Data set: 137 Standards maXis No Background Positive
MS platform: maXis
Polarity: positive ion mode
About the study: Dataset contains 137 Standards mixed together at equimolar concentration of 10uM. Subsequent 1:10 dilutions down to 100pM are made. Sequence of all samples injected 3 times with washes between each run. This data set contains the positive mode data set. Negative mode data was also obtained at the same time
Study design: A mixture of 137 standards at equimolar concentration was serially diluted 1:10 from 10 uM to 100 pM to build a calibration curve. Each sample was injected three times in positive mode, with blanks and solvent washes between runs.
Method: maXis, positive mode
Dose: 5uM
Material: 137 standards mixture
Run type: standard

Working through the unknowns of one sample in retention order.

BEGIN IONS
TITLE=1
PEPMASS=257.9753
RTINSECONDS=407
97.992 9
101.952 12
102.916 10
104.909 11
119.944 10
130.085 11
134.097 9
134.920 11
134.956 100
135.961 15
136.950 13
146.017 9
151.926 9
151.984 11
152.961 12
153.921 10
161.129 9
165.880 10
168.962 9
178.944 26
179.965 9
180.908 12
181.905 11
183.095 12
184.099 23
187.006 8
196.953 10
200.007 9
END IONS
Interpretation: Not annotated.

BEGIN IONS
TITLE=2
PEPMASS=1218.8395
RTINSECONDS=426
114.090 10 C6H12NO+
142.086 38 C7H12NO2+
156.102 16 C8H14NO2+
166.124 36
194.115 18 C7H12N7+
199.144 14 C10H19N2O2+
210.150 23 C12H20NO2+
212.128 52 C11H18NO3+
224.164 50 C13H22NO2+
285.179 10
354.273 10
368.290 10
397.280 19
425.308 10
443.317 11
564.373 11
691.468 18
695.477 10
709.486 13
710.482 10
922.653 10
935.672 9
979.685 10
1106.754 24
1200.826 24 C62H110N11O12+ loss of H2O
1201.837 18
1202.826 10
1218.836 100 C62H112N11O13+ (precursor)
END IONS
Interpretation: Likely formula C62H111N11O13 ([M+H]+, ion C62H112N11O13+).
Structure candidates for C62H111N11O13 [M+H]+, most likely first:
Cyclosporin C, CC=CCC(C)C(O)C1C(=O)NC(C(C)O)C(=O)N(C)CC(=O)N(C)C(CC(C)C)C(=O)NC(C(C)C)C(=O)N(C)C(CC(C)C)C(=O)NC(C)C(=O)NC(C)C(=O)N(C)C(CC(C)C)C(=O)N(C)C(CC(C)C)C(=O)N(C)C(C(C)C)C(=O)N1C (0.30)
[8'-Hydroxy-MeBmt]1-CsA, CCC1NC(=O)C(C(O)C(C)CC=CCO)N(C)C(=O)C(C(C)C)N(C)C(=O)C(CC(C)C)N(C)C(=O)C(CC(C)C)N(C)C(=O)C(C)NC(=O)C(C)NC(=O)C(CC(C)C)N(C)C(=O)C(C(C)C)NC(=O)C(CC(C)C)N(C)C(=O)CN(C)C1=O (0.22)
CC=CCC(C)C(O)C1C(=O)NC(CCO)C(=O)N(C)CC(=O)N(C)C(CC(C)C)C(=O)NC(C(C)C)C(=O)N(C)C(CC(C)C)C(=O)NC(C)C(=O)NC(C)C(=O)N(C)C(CC(C)C)C(=O)N(C)C(CC(C)C)C(=O)N(C)C(C(C)C)C(=O)N1C (0.08)
CCC1NC(=O)C(C2OC(C)(O)CCC2C)N(C)C(=O)C(C(C)C)N(C)C(=O)C(CC(C)C)N(C)C(=O)C(CC(C)C)N(C)C(=O)C(C)NC(=O)C(C)NC(=O)C(CC(C)C)N(C)C(=O)C(C(C)C)NC(=O)C(CC(C)C)N(C)C(=O)CN(C)C1=O (0.07)
CC=CCC(C)C(O)C1C(=O)NC(CC)C(=O)N(C)CC(=O)N(C)C(CC(C)(C)O)C(=O)NC(C(C)C)C(=O)N(C)C(CC(C)C)C(=O)NC(C)C(=O)NC(C)C(=O)N(C)C(CC(C)C)C(=O)N(C)C(CC(C)C)C(=O)N(C)C(C(C)C)C(=O)N1C (0.04)
none of these (0.29)

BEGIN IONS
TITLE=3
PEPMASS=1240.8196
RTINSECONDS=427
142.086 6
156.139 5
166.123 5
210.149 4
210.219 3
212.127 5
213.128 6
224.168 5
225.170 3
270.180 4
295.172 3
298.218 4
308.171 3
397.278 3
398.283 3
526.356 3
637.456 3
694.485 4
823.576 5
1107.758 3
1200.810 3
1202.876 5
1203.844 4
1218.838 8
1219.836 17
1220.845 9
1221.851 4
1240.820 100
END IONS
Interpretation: Best ion formula, uncertain: C62H111N11NaO13+. This scan alone may not settle the call.

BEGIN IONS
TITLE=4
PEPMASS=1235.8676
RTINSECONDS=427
100.043 12
114.089 11
142.087 15 C7H12NO2+
156.103 9
156.141 12
168.105 9
171.150 9 C9H19N2O+
194.118 21 C11H16NO2+
199.146 22 C15H19+
210.149 20 C12H20NO2+
212.130 25
224.164 27 C13H22NO2+
270.183 9
298.217 11
397.279 23
425.314 16
524.373 12
628.896 12
694.487 13
695.487 9
709.487 20
1106.751 12
1200.824 19 C62H110N11O12+ loss of H2O + NH3
1201.828 19 C61H109N12O12+ loss of CH6O
1202.853 9
1218.841 100 C62H112N11O13+ loss of NH3
1219.837 58 C61H111N12O13+ loss of CH4
1220.847 24
END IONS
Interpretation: Likely formula C62H111N11O13 ([M+NH4]+, ion C62H115N12O13+).
Structure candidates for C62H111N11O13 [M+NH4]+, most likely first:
Cyclosporin C, CC=CCC(C)C(O)C1C(=O)NC(C(C)O)C(=O)N(C)CC(=O)N(C)C(CC(C)C)C(=O)NC(C(C)C)C(=O)N(C)C(CC(C)C)C(=O)NC(C)C(=O)NC(C)C(=O)N(C)C(CC(C)C)C(=O)N(C)C(CC(C)C)C(=O)N(C)C(C(C)C)C(=O)N1C (0.30)
[8'-Hydroxy-MeBmt]1-CsA, CCC1NC(=O)C(C(O)C(C)CC=CCO)N(C)C(=O)C(C(C)C)N(C)C(=O)C(CC(C)C)N(C)C(=O)C(CC(C)C)N(C)C(=O)C(C)NC(=O)C(C)NC(=O)C(CC(C)C)N(C)C(=O)C(C(C)C)NC(=O)C(CC(C)C)N(C)C(=O)CN(C)C1=O (0.17)
CC=CCC(C)C(O)C1C(=O)NC(CC)C(=O)N(C)CC(=O)N(C)C(CC(C)C)C(=O)NC(C(C)C)C(=O)N(C)C(CC(C)C)C(=O)NC(C)C(=O)NC(C)C(=O)N(C)C(CC(C)C)C(=O)N(C)C(CC(C)C)C(=O)N(C)C(O)(C(C)C)C(=O)N1C (0.05)
CC=CCC(C)C(O)C1C(=O)NC(CC)C(=O)N(C)CC(=O)N(C)C(CC(C)C)C(=O)NC(C(C)C)C(=O)N(C)C(CC(C)C)C(=O)NC(C)C(=O)NC(C)C(=O)N(C)C(CC(C)C)C(=O)N(C)C(CC(C)(C)O)C(=O)N(C)C(C(C)C)C(=O)N1C (0.03)
CC=CCC(C)C(O)C1C(=O)NC(CC)C(=O)N(C)C(CO)C(=O)N(C)C(C(C)C)C(=O)NC(C(C)C)C(=O)N(C)C(CC(C)C)C(=O)NC(C)C(=O)NC(C)C(=O)N(C)C(CC(C)C)C(=O)N(C)C(CC(C)C)C(=O)N(C)C(C(C)C)C(=O)N1C (0.03)
none of these (0.42)

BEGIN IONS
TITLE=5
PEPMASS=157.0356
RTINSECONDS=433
79.021 100 C2H7OS+ loss of C2H6OS
80.024 12
81.016 33
99.988 9
108.000 8
108.936 5
109.992 8
115.968 7
116.003 21
117.995 9
120.001 10
125.009 18 C3H9OS2+ loss of CH4O
128.960 9
131.976 6
END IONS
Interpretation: Best ion formula, uncertain: C4H13O2S2+. This scan alone may not settle the call.

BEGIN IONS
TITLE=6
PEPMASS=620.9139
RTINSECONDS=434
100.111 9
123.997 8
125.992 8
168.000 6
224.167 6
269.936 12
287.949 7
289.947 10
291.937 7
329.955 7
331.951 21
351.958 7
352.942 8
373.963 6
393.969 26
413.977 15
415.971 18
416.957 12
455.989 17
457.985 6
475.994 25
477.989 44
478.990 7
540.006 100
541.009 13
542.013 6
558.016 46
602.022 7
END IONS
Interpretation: Likely inorganic or metal-containing ion.

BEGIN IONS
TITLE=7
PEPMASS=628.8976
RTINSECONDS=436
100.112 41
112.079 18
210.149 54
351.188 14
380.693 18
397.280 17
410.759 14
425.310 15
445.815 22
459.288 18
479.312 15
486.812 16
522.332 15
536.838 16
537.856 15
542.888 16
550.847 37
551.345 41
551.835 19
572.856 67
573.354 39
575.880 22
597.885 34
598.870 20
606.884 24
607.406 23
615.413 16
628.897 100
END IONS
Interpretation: Precursor loses C6H6 to 550.847. Low-mass fragments fit 100.112 C6H14N+.

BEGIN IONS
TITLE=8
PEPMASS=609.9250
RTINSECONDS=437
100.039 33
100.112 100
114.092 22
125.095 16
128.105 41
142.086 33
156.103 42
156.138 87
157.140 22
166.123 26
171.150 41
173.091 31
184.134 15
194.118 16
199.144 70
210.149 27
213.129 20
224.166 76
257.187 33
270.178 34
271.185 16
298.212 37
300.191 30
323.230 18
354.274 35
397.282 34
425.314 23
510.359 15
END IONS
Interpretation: Low-mass fragments fit 100.112 C6H14N+, 100.039 C4H6NO2+.
